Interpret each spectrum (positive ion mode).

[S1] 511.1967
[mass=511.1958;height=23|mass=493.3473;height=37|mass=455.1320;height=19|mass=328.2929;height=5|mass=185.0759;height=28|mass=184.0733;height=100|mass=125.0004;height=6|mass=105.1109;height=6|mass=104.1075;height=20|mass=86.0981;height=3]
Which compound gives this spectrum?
Losses from the precursor: C4H8 to 455.1320. Small ions: 104.1075 C5H14NO+. Possible markers: 104.1075 (choline). No formula scored well. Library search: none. tR 2.1 min.

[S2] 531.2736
[mass=531.2723;height=100 precursor|mass=411.1807;height=5 C24H27O6+|mass=397.1979;height=6 C24H29O5+|mass=307.1197;height=4|mass=263.1285;height=4 C15H19O4+|mass=235.1472;height=3 C18H19+|mass=133.0646;height=10 C9H9O+|mass=119.0856;height=56 C9H11+]
Annotation?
Ion formula probably C33H39O6+. This ion alone may not settle the call. Confidence 0.76. tR 2.1 min.

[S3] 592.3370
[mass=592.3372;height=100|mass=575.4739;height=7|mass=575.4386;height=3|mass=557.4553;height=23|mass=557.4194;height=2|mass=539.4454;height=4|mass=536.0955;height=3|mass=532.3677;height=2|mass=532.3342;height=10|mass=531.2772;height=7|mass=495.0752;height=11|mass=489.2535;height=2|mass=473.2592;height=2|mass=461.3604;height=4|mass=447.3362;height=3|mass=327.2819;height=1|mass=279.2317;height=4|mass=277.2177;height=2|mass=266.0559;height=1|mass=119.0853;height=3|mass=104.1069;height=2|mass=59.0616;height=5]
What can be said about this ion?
Small ions: 119.0853 C9H11+, 104.1069 C5H14NO+. No formula scored well. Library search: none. tR 2.1 min.

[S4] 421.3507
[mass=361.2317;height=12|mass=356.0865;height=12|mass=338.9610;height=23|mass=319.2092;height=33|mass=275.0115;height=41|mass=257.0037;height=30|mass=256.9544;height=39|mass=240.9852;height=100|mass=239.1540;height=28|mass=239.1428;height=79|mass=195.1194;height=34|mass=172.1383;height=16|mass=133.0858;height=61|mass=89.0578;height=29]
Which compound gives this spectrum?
The ion is C23H49O6+. A better scan would help confirm this. tR 2.1 min.

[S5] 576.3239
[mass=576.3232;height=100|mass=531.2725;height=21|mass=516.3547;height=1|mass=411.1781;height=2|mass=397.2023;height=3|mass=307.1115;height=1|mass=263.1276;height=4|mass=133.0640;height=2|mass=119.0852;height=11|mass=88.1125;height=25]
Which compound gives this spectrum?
Small ions: 119.0852 C9H11+, 88.1125 C5H14N+. No formula scored well. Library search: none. tR 2.1 min.

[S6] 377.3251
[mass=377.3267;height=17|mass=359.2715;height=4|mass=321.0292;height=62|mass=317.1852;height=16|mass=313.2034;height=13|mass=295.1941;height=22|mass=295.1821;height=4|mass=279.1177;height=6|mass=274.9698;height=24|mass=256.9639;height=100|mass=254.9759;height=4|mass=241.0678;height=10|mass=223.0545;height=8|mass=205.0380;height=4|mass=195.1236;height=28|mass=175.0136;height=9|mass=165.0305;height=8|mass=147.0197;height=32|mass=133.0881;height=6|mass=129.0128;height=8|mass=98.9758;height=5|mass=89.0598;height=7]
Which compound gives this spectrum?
Ion formula probably C21H45O5+. tR 2.2 min.

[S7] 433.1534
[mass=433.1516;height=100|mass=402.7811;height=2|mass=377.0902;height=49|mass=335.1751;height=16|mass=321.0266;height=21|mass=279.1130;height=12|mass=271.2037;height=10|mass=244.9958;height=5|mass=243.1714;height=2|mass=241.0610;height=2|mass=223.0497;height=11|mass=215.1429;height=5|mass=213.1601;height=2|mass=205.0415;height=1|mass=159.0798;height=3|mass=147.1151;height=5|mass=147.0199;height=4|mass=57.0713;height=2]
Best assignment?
Losses from the precursor: C4H8 to 377.0902, H3PO4 to 335.1751. No formula scored well. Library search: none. tR 2.2 min.

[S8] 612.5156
[mass=612.5129;height=14 precursor|mass=595.4915;height=64 C36H67O6+ (loss of NH3)|mass=577.4818;height=100 C36H65O5+ (loss of H2O + NH3)|mass=559.4696;height=42 C36H63O4+ (loss of 2 H2O + NH3)|mass=552.4372;height=28 C33H60O6+•|mass=541.4552;height=5|mass=523.4394;height=4|mass=463.3798;height=3|mass=435.3442;height=15|mass=421.3654;height=4 C27H49O3+|mass=405.3695;height=9 C27H49O2+|mass=391.3568;height=12 C26H47O2+|mass=375.3660;height=3|mass=317.2673;height=3|mass=314.2086;height=4|mass=313.2041;height=4|mass=297.2410;height=4|mass=296.1959;height=17 C17H28O4+•|mass=295.1937;height=20|mass=279.2309;height=13 C18H31O2+|mass=263.2324;height=4]
What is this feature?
C36H70NO6+; most likely C36H66O6 as [M+NH4]+. No structure assigned. Confidence 0.84. tR 2.2 min.

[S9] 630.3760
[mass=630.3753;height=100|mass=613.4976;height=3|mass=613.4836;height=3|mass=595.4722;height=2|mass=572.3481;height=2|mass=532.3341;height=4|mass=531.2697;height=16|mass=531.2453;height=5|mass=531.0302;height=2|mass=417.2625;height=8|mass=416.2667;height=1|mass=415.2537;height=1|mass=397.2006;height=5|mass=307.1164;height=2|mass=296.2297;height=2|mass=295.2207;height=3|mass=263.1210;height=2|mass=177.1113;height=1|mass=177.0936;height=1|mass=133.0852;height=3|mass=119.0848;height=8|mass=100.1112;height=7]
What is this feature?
Small ions: 119.0848 C9H11+, 100.1112 C6H14N+. No formula scored well. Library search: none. tR 2.2 min.

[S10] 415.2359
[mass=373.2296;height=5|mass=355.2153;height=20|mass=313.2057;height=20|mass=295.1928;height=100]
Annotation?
Losses from the precursor: C2H4O2 to 355.2153. Tentative formulas, best first: C19H35N4O4S+, score 0.09. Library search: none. tR 2.2 min.

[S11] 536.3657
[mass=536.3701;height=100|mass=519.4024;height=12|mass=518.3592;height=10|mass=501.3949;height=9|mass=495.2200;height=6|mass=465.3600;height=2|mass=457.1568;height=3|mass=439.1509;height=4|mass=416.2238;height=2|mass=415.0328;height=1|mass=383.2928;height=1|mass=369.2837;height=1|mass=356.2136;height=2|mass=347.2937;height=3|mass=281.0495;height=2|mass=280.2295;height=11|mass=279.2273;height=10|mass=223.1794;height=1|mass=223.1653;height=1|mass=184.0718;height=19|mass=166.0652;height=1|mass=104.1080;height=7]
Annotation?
C27H55NO7P+; most likely C27H54NO7P as [M+H]+. No structure assigned. tR 2.2 min.

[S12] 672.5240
[mass=672.5239;height=100 precursor|mass=655.4944;height=2 C34H71O11+ (loss of NH3)|mass=613.3491;height=1|mass=612.4558;height=4|mass=611.4501;height=1|mass=570.4462;height=1|mass=552.4374;height=13 C33H60O6+•|mass=551.4351;height=3|mass=459.2796;height=24 C20H43O11+|mass=415.2541;height=2 C18H39O10+|mass=371.2285;height=1 C16H35O9+|mass=356.2144;height=1|mass=355.2165;height=1|mass=314.2078;height=2|mass=313.2040;height=2|mass=296.1978;height=5 C17H28O4+•|mass=295.1933;height=8 C20H25NO+•|mass=265.1656;height=1|mass=221.1378;height=1 C10H21O5+|mass=177.1109;height=4 C8H17O4+|mass=133.0849;height=8 C6H13O3+|mass=89.0599;height=3 C4H9O2+]
What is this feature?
Ion formula probably C34H74NO11+. Confidence 0.86. tR 2.2 min.

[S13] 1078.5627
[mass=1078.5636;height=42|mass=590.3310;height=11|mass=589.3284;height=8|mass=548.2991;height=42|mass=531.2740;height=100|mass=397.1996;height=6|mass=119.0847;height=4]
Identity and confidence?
Ion formula probably C66H80NO12+. This ion alone may not settle the call. Much of the strong signal is not assigned to this ion. tR 2.2 min.

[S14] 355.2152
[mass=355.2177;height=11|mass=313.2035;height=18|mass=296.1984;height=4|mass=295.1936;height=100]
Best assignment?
Losses from the precursor: C2H2O to 313.2035, C2H4O2 to 295.1936. No formula scored well. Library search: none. tR 2.2 min.

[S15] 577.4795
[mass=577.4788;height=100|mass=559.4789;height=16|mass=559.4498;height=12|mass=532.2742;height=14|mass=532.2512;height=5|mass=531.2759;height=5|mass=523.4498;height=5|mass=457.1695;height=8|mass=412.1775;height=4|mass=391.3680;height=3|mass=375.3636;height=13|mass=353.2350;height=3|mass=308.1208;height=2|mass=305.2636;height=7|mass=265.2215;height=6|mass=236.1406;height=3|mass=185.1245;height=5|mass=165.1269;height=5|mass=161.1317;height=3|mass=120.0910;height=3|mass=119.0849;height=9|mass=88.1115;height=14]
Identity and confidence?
Ion formula probably C36H65O5+. A better scan would help confirm this. tR 2.3 min.

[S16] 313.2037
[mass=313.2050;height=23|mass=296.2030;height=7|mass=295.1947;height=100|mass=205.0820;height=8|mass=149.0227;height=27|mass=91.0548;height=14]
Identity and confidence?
Losses from the precursor: H2O to 295.1947. Small ions: 91.0548 C7H7+. Tentative formulas, best first: C16H30N2O2P+, score 0.65. If right, neutral C16H29N2O2P, [M+H]+. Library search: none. tR 2.3 min.

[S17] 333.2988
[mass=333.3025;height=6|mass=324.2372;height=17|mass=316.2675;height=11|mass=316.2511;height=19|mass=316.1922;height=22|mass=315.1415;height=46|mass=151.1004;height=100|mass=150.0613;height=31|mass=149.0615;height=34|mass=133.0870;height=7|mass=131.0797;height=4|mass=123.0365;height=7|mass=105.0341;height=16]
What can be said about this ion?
The ion is C19H41O4+. A better scan would help confirm this. tR 2.3 min.

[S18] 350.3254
[mass=350.3252;height=21 precursor|mass=333.3007;height=27 C19H41O4+ (loss of NH3)|mass=151.0958;height=100 C6H15O4+|mass=133.0850;height=7|mass=89.0603;height=22]
What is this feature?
[M+NH4]+ of C19H40O4; a weak lead is 2-[2-(2-tridecoxyethoxy)ethoxy]ethanol, CCCCCCCCCCCCCOCCOCCOCCO or something close to it. Confidence 0.51. tR 2.3 min.
Chance of each structure for C19H40O4 [M+NH4]+: 2-[2-(2-tridecoxyethoxy)ethoxy]ethanol, CCCCCCCCCCCCCOCCOCCOCCO: 0.51 | none of these: 0.49

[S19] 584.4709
[mass=584.4717;height=100 precursor|mass=567.4451;height=5 C30H63O9+ (loss of NH3)|mass=371.2272;height=41 C16H35O9+|mass=327.2029;height=2 C14H31O8+|mass=283.1750;height=1|mass=221.1378;height=2|mass=177.1116;height=6 C8H17O4+|mass=133.0853;height=11 C6H13O3+|mass=89.0601;height=5 C4H9O2+]
Best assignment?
C30H66NO9+; most likely C30H62O9 as [M+NH4]+. No structure assigned. Confidence 0.81. tR 2.3 min.
Chance of each structure for C30H62O9 [M+NH4]+: CCCCCCCCCCCCCCOCCOCCOCCOCCOCCOCCOCCOCCO: 0.43 | CCCCCCCCCCCCC(C)OCCOCCOCCOCCOCCOCCOCCOCCO (in silico): 0.05 | none of these: 0.52

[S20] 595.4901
[mass=595.4918;height=76 precursor|mass=578.5031;height=8|mass=578.4808;height=8|mass=577.4781;height=100 C36H65O5+ (loss of H2O)|mass=577.4321;height=10|mass=560.4749;height=57|mass=559.4684;height=58 C36H63O4+ (loss of 2 H2O)|mass=553.1993;height=7|mass=553.1758;height=7|mass=542.4617;height=8|mass=541.4495;height=12|mass=535.2238;height=6|mass=535.1852;height=69|mass=524.4672;height=8|mass=481.4008;height=6 C33H53O2+|mass=475.3136;height=6|mass=453.1860;height=14|mass=435.3483;height=17 C27H47O4+|mass=405.3785;height=11|mass=391.3574;height=19 C26H47O2+|mass=279.2332;height=21 C18H31O2+|mass=121.1015;height=7 C9H13+]
Best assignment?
C36H67O6+; most likely C36H66O6 as [M+H]+. No structure assigned. A better scan would help confirm this. Confidence 0.74. tR 2.3 min.
Chance of each structure for C36H66O6 [M+H]+: CCCCCCC(O)CC=CCCCCCCC(C(=O)O)C(=CCC(O)CCCCCC)CCCCCCCC(=O)O: 0.15 | CCCCCCC(O)CC=CCCCCCCC(C(=O)O)C(=CCCCCCCCCO)CCCCCCCC(=O)O: 0.06 | none of these: 0.79

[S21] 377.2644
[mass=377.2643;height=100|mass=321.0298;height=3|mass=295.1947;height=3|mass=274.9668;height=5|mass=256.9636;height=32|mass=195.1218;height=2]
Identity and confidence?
Ion formula probably C21H38NaO4+. This ion alone may not settle the call. tR 2.3 min.

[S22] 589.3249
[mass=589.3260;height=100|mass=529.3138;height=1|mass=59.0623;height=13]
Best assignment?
Ion formula probably C35H45N2O6+. This ion alone may not settle the call. tR 2.3 min.

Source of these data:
Study design: Lipidomics of retinal exudates in Coats disease, comparing subretinal fluid and cyst/blood-derived material with plasma from patients and a control. Pooled plasma, lipid standards and experiment pools serve as quality and reference samples.
Sample: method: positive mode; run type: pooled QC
Title: Metabolomics Workbench ST000669 - GNPS - Characterization of Retinal Exudates in Coats Disease - lipid profile
